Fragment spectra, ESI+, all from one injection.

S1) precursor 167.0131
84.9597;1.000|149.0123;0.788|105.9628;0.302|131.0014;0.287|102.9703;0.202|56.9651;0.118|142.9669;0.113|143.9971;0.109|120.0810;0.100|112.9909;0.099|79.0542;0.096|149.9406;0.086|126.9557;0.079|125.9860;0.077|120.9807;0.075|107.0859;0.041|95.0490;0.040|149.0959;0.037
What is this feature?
Probably not a sample metabolite as such: calcium adduct ion, CaC5H7N2O2+. It comes off at 32 s.

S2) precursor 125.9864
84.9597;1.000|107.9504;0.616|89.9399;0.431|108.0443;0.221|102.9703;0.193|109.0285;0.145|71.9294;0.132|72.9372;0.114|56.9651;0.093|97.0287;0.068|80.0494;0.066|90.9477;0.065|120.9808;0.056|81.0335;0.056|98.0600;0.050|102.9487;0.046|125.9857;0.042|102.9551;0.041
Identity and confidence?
Likely inorganic or metal-containing ion. It comes off at 32 s.

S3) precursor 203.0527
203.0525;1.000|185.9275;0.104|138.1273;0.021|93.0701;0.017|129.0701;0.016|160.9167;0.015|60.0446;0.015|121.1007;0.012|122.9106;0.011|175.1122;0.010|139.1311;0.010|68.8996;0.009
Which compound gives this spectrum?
Likely inorganic or metal-containing ion. A better scan would help confirm this. It comes off at 32 s.

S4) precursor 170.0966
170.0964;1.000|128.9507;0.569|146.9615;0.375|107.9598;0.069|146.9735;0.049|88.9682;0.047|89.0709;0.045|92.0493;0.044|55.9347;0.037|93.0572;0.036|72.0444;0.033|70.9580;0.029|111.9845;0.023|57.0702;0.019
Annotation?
Ion formula probably C12H12N+. It comes off at 32 s.

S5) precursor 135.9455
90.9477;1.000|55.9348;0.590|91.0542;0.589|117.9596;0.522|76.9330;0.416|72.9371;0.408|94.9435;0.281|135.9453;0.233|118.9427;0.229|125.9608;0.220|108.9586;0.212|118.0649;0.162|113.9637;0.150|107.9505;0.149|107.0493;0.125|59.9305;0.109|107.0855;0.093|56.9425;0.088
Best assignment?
Likely inorganic or metal-containing ion. It comes off at 33 s.

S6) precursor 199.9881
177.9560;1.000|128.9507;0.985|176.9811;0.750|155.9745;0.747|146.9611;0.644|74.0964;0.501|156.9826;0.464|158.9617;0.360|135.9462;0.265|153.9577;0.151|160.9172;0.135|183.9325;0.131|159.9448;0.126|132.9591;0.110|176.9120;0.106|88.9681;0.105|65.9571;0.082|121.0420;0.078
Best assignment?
Likely inorganic or metal-containing ion. It comes off at 33 s.

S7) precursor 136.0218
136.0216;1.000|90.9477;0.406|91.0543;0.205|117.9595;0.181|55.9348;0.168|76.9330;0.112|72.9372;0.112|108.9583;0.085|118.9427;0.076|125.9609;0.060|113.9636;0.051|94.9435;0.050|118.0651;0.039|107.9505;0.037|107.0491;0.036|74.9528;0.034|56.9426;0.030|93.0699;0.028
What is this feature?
Likely inorganic or metal-containing ion. It comes off at 34 s.

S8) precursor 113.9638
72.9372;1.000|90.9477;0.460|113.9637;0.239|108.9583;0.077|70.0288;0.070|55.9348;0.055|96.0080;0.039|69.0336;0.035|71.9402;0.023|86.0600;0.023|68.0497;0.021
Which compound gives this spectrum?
Probably not a sample metabolite as such: iron adduct ion, FeC2H4NO+. It comes off at 35 s.

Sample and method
Mass spectrometer: Q Exactive
Study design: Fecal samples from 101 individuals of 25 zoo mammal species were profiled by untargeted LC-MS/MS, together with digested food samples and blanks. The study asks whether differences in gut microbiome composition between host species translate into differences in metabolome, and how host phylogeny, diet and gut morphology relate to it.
Run type: blank
Method: LC-MS/MS, Q Exactive, DDA
Study: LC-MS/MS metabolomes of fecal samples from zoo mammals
Tags: Feces
